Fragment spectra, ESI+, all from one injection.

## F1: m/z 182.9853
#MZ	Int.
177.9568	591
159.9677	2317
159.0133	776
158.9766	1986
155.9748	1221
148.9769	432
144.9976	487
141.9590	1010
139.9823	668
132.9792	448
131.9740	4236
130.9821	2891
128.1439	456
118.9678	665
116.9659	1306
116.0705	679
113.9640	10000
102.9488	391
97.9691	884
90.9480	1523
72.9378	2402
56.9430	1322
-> Likely inorganic or metal-containing ion. Retention 6.0 min.

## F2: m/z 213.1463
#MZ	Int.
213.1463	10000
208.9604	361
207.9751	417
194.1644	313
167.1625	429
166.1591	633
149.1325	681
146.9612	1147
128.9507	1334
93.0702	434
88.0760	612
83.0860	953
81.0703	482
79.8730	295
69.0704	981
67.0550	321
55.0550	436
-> No confident formula. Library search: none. Retention 6.0 min.

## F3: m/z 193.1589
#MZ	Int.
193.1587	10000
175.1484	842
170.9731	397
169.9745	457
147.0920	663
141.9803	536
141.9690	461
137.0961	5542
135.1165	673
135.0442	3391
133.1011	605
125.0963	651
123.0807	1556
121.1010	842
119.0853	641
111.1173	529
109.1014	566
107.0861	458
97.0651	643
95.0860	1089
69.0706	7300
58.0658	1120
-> Tentatively Ionone, CC(=O)C=CC1C(C)=CCCC1(C)C (C13H20O, [M+H]+). Retention 6.0 min.
Peak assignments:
69.0706 C5H9+ loss of C8H12O
95.0860 C7H11+ loss of C6H10O
97.0651 C6H9O+ loss of C7H12
107.0861 C8H11+ loss of C5H10O
109.1014 C8H13+ loss of C5H8O
111.1173 C8H15+ loss of C5H6O
119.0853 C9H11+ loss of C4H10O
121.1010 C9H13+ loss of C4H8O
123.0807 C8H11O+ loss of C5H10
125.0963 C8H13O+ loss of C5H8
133.1011 C10H13+ loss of C3H8O
135.1165 C10H15+ loss of C3H6O
137.0961 C9H13O+ loss of C4H8
175.1484 C13H19+ loss of H2O
193.1587 C13H21O+ precursor
Structure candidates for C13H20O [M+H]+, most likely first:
55% Ionone, CC(=O)C=CC1C(C)=CCCC1(C)C
6% Cycloionone, CC1=CC=C2C(C)(C)CCCC2(C)O1
39% something else

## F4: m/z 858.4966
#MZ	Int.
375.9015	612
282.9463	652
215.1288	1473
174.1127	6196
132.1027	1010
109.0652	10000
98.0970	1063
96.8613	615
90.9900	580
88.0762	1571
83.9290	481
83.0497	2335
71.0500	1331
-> Low-mass fragments fit 174.1127 C8H16NO3+, 109.0652 C7H9O+, 98.0970 C6H12N+, 88.0762 C4H10NO+, 83.0497 C5H7O+. No confident formula. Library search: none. Retention 6.0 min.

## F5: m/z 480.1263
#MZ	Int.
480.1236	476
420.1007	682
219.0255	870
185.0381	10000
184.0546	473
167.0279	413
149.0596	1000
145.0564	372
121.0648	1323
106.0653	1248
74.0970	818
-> Low-mass fragments fit 121.0648 C8H9O+, 106.0653 C7H8N+, 74.0970 C4H12N+. No confident formula. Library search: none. Retention 6.0 min.

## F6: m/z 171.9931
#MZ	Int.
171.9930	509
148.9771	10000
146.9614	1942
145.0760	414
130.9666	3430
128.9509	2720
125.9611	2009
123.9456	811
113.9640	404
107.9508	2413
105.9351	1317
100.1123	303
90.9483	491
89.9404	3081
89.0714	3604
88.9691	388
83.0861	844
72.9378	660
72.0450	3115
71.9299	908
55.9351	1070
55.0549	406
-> Likely inorganic or metal-containing ion. Retention 6.0 min.

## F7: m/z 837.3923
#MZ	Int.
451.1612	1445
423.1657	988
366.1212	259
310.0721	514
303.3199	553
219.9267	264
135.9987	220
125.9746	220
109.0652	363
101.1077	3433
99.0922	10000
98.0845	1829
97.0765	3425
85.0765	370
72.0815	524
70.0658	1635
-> C43H57N4O13+; most likely C43H56N4O13 as [M+H]+. No structure assigned. Retention 6.0 min.
Peak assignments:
70.0658 C4H8N+
72.0815 C4H10N+
97.0765 C5H9N2+
99.0922 C5H11N2+
101.1077 C5H13N2+
310.0721 C17H12NO5+
Structure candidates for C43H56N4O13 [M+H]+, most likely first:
16% COC1C=COC2(C)Oc3c(C)c(O)c4c(O)c(c(C=NN5CCN(C)CC5)c(O)c4c3C2=O)NC(=O)C(C)=CC=CC(C)(O)C(=O)C(C)C(O)C(C)C(OC(C)=O)C1C
84% something else

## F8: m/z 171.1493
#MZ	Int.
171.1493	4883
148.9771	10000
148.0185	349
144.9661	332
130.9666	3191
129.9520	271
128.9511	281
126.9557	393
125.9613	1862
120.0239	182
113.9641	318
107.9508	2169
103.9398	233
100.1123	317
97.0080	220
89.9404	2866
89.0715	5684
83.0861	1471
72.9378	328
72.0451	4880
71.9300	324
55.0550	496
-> Best ion formula, uncertain: C9H19N2O+. Retention 6.1 min.

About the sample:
MS platform: Q Exactive HF
Preparation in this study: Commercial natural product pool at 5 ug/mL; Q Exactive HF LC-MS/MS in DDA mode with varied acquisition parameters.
Material: commercial natural products pool
Dose: 5 ug/mL
Method: DDA, isolation window setting 2
Project: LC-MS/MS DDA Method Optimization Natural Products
